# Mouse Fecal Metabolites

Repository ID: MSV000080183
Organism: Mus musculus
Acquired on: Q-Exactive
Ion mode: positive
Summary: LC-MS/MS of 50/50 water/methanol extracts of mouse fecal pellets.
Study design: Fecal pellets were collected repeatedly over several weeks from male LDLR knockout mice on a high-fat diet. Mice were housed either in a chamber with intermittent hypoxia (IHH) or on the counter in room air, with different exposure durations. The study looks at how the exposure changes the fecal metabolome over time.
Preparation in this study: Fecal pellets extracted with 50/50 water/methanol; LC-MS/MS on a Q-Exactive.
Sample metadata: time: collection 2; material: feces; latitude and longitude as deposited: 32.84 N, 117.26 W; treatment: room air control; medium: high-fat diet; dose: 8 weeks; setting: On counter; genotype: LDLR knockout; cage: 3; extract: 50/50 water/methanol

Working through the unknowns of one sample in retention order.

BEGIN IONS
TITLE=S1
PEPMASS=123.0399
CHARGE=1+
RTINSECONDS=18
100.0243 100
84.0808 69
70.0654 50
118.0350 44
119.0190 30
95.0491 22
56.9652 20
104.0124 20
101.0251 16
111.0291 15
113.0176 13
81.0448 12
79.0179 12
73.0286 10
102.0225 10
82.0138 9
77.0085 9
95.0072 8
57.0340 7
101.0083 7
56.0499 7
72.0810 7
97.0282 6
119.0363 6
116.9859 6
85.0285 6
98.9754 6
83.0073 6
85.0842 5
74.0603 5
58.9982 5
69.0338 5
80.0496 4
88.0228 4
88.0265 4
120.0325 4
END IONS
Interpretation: Likely magnesium adduct ion: MgC4H7N2O+. A better scan would help confirm this.

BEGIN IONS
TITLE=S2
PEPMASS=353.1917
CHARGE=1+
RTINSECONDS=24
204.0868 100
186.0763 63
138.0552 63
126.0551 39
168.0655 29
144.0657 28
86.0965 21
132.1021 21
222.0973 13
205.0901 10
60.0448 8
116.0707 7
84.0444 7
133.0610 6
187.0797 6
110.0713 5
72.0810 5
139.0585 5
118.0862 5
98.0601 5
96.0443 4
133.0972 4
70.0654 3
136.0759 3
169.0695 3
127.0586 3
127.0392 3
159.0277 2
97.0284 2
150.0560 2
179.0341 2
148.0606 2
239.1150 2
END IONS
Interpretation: Fragments with one fitting formula: 144.0657 C6H10NO3+, 116.0707 C5H10NO2+, 86.0965 C5H12N+, 84.0444 C4H6NO+, 60.0448 C2H6NO+. Commonly read as 86.0965 (leucine or isoleucine immonium), though other structures fit. No formula scored well. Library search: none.

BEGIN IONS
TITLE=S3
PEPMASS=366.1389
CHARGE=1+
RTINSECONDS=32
110.0714 100
136.0759 87 C8H10NO+
179.0341 65 C9H7O4+
70.0654 61 C4H8N+
121.0285 47 C7H5O2+
229.1546 44
316.1020 40 C13H18NO8+ loss of CH6O2
235.1204 34 C13H17NO3+•
151.0411 34
207.1129 33
167.0339 32 C8H7O4+
120.0823 29
197.0448 26 C9H9O5+
86.0965 24 C5H12N+
330.1979 24
137.0460 23
193.0974 22
60.0448 22 C2H6NO+
72.0810 22 C4H10N+
196.0637 21
150.0580 20
348.2033 20
223.1555 20
182.0453 19 C8H8NO4+
251.1495 19 C11H23O6+
138.0567 17
178.0524 15
84.0808 14 C5H10N+
311.1589 14
84.0446 13 C4H6NO+
74.0602 13 C3H8NO+
156.0765 13
85.0285 12 C4H5O2+
129.1039 12
189.0898 12
130.0518 10
END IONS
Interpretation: C14H24NO10+; most likely C14H23NO10 as [M+H]+. No structure assigned. Likely class: Organooxygen compounds. A better scan would help confirm this.
Ranked candidates for C14H23NO10 [M+H]+: N-acetyl-9-O-acetyl-2-O-methyl-alpha-neuraminic acid, COC1(C(=O)O)CC(O)C(NC(C)=O)C(C(O)C(O)COC(C)=O)O1, p=0.28 | COC(COC(C)=O)C(O)C1OC(O)(C(=O)O)CC(O)C1NC(C)=O, p=0.06 | COC1(C(=O)O)CC(OC(C)=O)C(NC(C)=O)C(C(O)C(O)CO)O1, p=0.04 | COC(CO)C(O)C1OC(O)(C(=O)O)CC(OC(C)=O)C1NC(C)=O, p=0.03 | none of these, p=0.59

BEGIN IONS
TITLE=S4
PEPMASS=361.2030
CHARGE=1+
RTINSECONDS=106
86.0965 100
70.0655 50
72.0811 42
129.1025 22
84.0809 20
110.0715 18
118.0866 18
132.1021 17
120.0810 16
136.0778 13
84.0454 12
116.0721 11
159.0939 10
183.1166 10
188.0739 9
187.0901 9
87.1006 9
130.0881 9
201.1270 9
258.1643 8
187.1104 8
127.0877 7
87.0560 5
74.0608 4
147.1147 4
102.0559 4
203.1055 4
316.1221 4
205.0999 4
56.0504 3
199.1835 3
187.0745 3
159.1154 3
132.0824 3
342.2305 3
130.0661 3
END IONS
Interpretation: Fragments with one fitting formula: 127.0877 C6H11N2O+, 120.0810 C8H10N+, 118.0866 C5H12NO2+, 86.0965 C5H12N+, 84.0809 C5H10N+, 84.0454 C4H6NO+, 72.0811 C4H10N+, 70.0655 C4H8N+. Commonly read as 120.0810 (phenylalanine immonium), 86.0965 (leucine or isoleucine immonium), 84.0809 (lysine or pipecolate immonium), though other structures fit. No formula scored well. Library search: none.

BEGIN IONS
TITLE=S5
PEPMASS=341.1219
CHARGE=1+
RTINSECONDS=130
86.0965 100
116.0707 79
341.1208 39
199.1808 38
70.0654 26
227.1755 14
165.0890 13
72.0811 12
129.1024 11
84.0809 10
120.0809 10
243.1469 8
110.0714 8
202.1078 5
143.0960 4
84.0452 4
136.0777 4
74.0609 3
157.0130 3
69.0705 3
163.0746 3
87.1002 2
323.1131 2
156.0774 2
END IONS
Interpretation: Neutral losses: C6H8O6 to 165.0890. Fragments with one fitting formula: 120.0809 C8H10N+, 116.0707 C5H10NO2+, 86.0965 C5H12N+, 84.0809 C5H10N+, 72.0811 C4H10N+, 70.0654 C4H8N+. Commonly read as 86.0965 (leucine or isoleucine immonium), 70.0654 (proline immonium), though other structures fit. No formula scored well. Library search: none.

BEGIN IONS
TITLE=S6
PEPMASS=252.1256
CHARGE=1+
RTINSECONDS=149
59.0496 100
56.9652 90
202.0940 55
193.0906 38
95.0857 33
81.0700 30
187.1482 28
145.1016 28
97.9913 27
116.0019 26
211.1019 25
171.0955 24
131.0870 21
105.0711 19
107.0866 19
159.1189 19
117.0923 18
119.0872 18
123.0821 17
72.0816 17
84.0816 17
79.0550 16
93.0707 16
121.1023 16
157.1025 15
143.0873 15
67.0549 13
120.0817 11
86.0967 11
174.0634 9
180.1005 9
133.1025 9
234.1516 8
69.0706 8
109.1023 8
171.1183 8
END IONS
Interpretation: Neutral losses: C5H7NO3 to 123.0821. Fragments with one fitting formula: 145.1016 C11H13+, 121.1023 C9H13+, 120.0817 C8H10N+, 107.0866 C8H11+, 95.0857 C7H11+, 93.0707 C7H9+, 86.0967 C5H12N+, 84.0816 C5H10N+, 81.0700 C6H9+, 79.0550 C6H7+, 72.0816 C4H10N+, 69.0706 C5H9+, 67.0549 C5H7+, 59.0496 C3H7O+. Commonly read as 84.0816 (lysine or pipecolate immonium), though other structures fit. No formula scored well. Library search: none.

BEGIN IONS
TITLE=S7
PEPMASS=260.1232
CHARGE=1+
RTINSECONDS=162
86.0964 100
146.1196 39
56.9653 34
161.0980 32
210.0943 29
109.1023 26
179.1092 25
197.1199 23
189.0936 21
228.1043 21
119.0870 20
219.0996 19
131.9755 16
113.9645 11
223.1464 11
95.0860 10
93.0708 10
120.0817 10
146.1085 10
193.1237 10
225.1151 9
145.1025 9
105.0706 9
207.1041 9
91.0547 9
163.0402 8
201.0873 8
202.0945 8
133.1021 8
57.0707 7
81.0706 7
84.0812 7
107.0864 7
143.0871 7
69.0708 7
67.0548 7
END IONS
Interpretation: Fragments with one fitting formula: 133.1021 C10H13+, 120.0817 C8H10N+, 107.0864 C8H11+, 105.0706 C8H9+, 95.0860 C7H11+, 93.0708 C7H9+, 91.0547 C7H7+, 86.0964 C5H12N+, 84.0812 C5H10N+, 81.0706 C6H9+, 69.0708 C5H9+, 67.0548 C5H7+, 57.0707 C4H9+. Commonly read as 86.0964 (leucine or isoleucine immonium), though other structures fit. No formula scored well. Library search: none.

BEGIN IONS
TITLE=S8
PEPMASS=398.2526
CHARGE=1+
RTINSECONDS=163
193.1226 100 C12H17O2+
363.2166 87 C21H31O5+ loss of H2O + NH3
86.0965 67 C5H12N+
120.0809 46 C8H10N+
207.1162 42 C16H15+
70.0654 42 C4H8N+
285.0749 32
72.0810 31 C4H10N+
116.0720 31
364.2214 26
147.1174 20 C11H15+
381.2280 19 C21H33O6+ loss of NH3
183.0292 18 C8H7O5+
84.0816 14 C5H10N+
194.1289 14
103.0401 14
101.0607 13 C5H9O2+
136.0777 13
129.0562 12
71.0864 11 C5H11+
147.0669 11 C9H9NO+•
148.0056 11
166.0883 10
329.2173 10
165.0205 10
111.0454 9
84.0449 8 C4H6NO+
105.0708 6 C8H9+
110.0721 6
85.1017 5 C6H13+
74.0607 5 C3H8NO+
345.2091 5
126.0231 5
119.0864 5 C9H11+
93.0705 5 C7H9+
235.1109 5
END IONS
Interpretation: Ion formula probably C21H36NO6+.

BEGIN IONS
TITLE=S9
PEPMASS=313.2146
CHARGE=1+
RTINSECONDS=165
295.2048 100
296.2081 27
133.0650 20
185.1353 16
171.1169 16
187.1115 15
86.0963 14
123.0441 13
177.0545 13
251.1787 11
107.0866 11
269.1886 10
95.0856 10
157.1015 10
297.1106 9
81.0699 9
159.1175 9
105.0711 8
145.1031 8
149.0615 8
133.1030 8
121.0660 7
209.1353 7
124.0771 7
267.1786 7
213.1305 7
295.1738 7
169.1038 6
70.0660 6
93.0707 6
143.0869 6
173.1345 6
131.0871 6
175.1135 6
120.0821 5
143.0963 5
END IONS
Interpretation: Neutral losses: H2O to 295.2048. Fragments with one fitting formula: 171.1169 C13H15+, 159.1175 C12H15+, 157.1015 C12H13+, 107.0866 C8H11+, 95.0856 C7H11+, 93.0707 C7H9+, 86.0963 C5H12N+, 81.0699 C6H9+, 70.0660 C4H8N+. No formula scored well. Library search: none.

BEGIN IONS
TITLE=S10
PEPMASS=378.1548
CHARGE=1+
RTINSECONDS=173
235.1326 100 C14H19O3+
86.0965 56 C5H12N+
189.1274 52 C13H17O+
253.1473 48 C17H19NO+•
126.0236 38
70.0654 37 C4H8N+
145.1013 31 C11H13+
161.0980 30
72.0810 29 C4H10N+
120.0810 29 C8H10N+
217.1258 26
151.1125 26 C10H15O+
107.0867 25
81.0707 24 C6H9+
133.1030 23
109.1025 22
95.0865 21 C7H11+
119.0867 21 C9H11+
131.0871 19
342.1430 19
325.2213 19
299.2029 19
171.1188 19
91.0549 18 C7H7+
189.0941 18
123.0819 16
135.0823 16
159.1189 15
79.0550 15 C6H7+
236.1389 15
93.0707 14 C7H9+
179.1090 14
97.0658 13 C6H9O+
361.2060 13
121.1018 10 C9H13+
135.1181 8
END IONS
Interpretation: Ion formula probably C19H24NO7+.

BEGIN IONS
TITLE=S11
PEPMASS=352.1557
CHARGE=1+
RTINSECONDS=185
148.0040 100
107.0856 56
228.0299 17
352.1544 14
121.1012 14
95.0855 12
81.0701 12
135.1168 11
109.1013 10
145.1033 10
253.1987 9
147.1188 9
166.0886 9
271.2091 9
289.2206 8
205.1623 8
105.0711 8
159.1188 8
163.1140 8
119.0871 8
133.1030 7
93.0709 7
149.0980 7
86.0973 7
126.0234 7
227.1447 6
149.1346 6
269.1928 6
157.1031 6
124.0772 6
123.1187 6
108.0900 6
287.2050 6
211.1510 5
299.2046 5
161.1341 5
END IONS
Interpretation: Fragments with one fitting formula: 135.1168 C10H15+, 121.1012 C9H13+, 109.1013 C8H13+, 107.0856 C8H11+, 95.0855 C7H11+, 93.0709 C7H9+, 86.0973 C5H12N+, 81.0701 C6H9+. No formula scored well. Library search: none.

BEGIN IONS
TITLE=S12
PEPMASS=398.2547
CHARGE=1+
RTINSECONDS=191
363.2164 100 C21H31O5+ loss of H2O + NH3
175.1119 54 C12H15O+
193.1226 52 C12H17O2+
345.2058 44 C21H29O4+ loss of 2 H2O + NH3
381.2282 27 C21H33O6+ loss of NH3
364.2197 26
147.1169 21 C11H15+
86.0965 13
346.2094 12
194.1262 9
251.1757 7
176.1177 6
382.2310 6
327.2003 6
105.0711 6
377.1458 6
95.0865 5 C7H11+
119.0871 5
129.0562 5
88.0401 5
363.1738 5
157.1035 4
147.0668 4
81.0707 4 C6H9+
71.0863 4 C5H11+
107.0865 4 C8H11+
299.2041 4
111.0453 4
70.0659 4
72.0817 4
126.0231 4
120.0822 4
145.1028 4
159.1184 3
101.0604 3
121.0657 3
END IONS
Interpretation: Ion formula probably C21H36NO6+.
Ranked candidates for C21H32O6 [M+NH4]+: 1,11-bis(6-oxooxan-3-yl)undecane-4,8-dione, O=C(CCCC(=O)CCCC1CCC(=O)OC1)CCCC1CCC(=O)OC1, p=0.08 | 1,11-bis(2-oxooxan-3-yl)undecane-4,8-dione, O=C(CCCC(=O)CCCC1CCCOC1=O)CCCC1CCCOC1=O, p=0.06 | 1,11-bis(2-oxooxan-4-yl)undecane-4,8-dione, O=C(CCCC(=O)CCCC1CCOC(=O)C1)CCCC1CCOC(=O)C1, p=0.05 | 1,11-bis(6-oxooxan-2-yl)undecane-4,8-dione, O=C(CCCC(=O)CCCC1CCCC(=O)O1)CCCC1CCCC(=O)O1, p=0.05 | none of these, p=0.76

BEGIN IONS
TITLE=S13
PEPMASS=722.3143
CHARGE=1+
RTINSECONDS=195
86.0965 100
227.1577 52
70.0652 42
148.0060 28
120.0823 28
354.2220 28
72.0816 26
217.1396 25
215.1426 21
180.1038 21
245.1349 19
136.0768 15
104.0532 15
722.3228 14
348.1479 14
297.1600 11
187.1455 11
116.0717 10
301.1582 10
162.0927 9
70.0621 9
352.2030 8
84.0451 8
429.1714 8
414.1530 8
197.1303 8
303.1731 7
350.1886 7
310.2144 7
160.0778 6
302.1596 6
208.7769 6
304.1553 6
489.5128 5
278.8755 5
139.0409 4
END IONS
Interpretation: Fragments with one fitting formula: 136.0768 C8H10NO+, 116.0717 C5H10NO2+, 86.0965 C5H12N+, 84.0451 C4H6NO+, 72.0816 C4H10N+, 70.0652 C4H8N+. Commonly read as 136.0768 (tyrosine immonium), 86.0965 (leucine or isoleucine immonium), 70.0652 (proline immonium), though other structures fit. No formula scored well. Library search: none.

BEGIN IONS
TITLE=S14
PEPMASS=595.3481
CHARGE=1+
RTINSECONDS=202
345.1801 100 C19H25N2O4+
470.2650 47 C26H36N3O5+
126.0220 47
595.3483 39 C33H47N4O6+ precursor
346.1832 24
166.0862 21 C9H12NO2+
335.2362 20 C24H31O+
336.2396 17 C16H34NO6+
208.0639 16 C13H8N2O+•
471.2681 15
344.1714 15
479.2653 15 C27H35N4O4+
126.0914 14 C7H12NO+
478.2620 12
462.2655 11 C29H36NO4+
180.1019 11 C10H14NO2+
83.0856 10 C6H11+
461.2551 8 C27H33N4O3+
337.2504 8 C19H33N2O3+
227.1430 7 C16H19O+
480.2689 7
460.2519 7
55.0547 6 C4H7+
209.1324 6 C16H17+
317.2255 5 C24H29+
199.1483 5 C15H19+
353.2471 5 C24H33O2+
354.2507 5
318.2291 5 C16H32NO5+
159.1169 4 C12H15+
178.0863 4 C10H12NO2+
235.1479 4 C18H19+
253.1585 4
285.1590 4
319.2411 4
128.0179 4
END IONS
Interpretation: Ion formula probably C33H47N4O6+. Likely class: Tetrapyrroles and derivatives.

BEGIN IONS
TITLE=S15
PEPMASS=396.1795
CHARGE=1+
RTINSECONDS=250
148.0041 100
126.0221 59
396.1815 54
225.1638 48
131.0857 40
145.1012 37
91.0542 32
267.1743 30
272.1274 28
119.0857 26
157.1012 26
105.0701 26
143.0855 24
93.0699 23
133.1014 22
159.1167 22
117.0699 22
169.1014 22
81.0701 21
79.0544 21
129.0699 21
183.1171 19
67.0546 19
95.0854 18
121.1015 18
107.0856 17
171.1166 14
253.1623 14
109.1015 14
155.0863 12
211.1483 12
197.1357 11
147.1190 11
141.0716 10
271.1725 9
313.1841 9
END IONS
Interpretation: Fragments with one fitting formula: 171.1166 C13H15+, 169.1014 C13H13+, 159.1167 C12H15+, 157.1012 C12H13+, 155.0863 C12H11+, 145.1012 C11H13+, 143.0855 C11H11+, 133.1014 C10H13+, 131.0857 C10H11+, 129.0699 C10H9+, 121.1015 C9H13+, 119.0857 C9H11+, 117.0699 C9H9+, 109.1015 C8H13+, 107.0856 C8H11+, 105.0701 C8H9+, 95.0854 C7H11+, 93.0699 C7H9+, 91.0542 C7H7+, 81.0701 C6H9+, 79.0544 C6H7+, 67.0546 C5H7+. Commonly read as 91.0542 (benzyl or tropylium), though other structures fit. No formula scored well. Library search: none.

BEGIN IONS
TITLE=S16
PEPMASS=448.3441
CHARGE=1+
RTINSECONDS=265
413.3050 100 C27H41O3+ loss of H2O + NH3
395.2953 40 C27H39O2+ loss of 2 H2O + NH3
414.3091 30
95.0856 18 C7H11+
159.1190 16
81.0701 15 C6H9+
109.1016 14 C8H13+
396.2984 14
121.1015 13 C9H13+
229.1587 12 C16H21O+
133.1014 11 C10H13+
145.1017 11 C11H13+
173.1325 10 C13H17+
107.0858 10 C8H11+
147.1187 10
119.0859 10 C9H11+
161.1331 10 C12H17+
99.0804 9 C6H11O+
269.1939 9
97.1022 9 C7H13+
303.2358 8
105.0711 8
157.1031 7
135.1187 7
171.1191 7
93.0710 7 C7H9+
431.3230 7
271.2092 7
213.1670 7
123.0820 6
243.1780 6
377.2910 6
69.0708 6 C5H9+
253.1986 6
211.1516 6
97.0658 5 C6H9O+
END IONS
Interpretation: Tentatively CC(CCCC(C)C1CCC2C3C(O)CC4=CC(=O)CCC4(C)C3CCC12C)C(=O)O or a related isomer (C27H42O4, [M+NH4]+). Likely class: Steroids and steroid derivatives.
Ranked candidates for C27H42O4 [M+NH4]+: CC(CCCC(C)C1CCC2C3C(O)CC4=CC(=O)CCC4(C)C3CCC12C)C(=O)O, p=0.28 | none of these, p=0.72
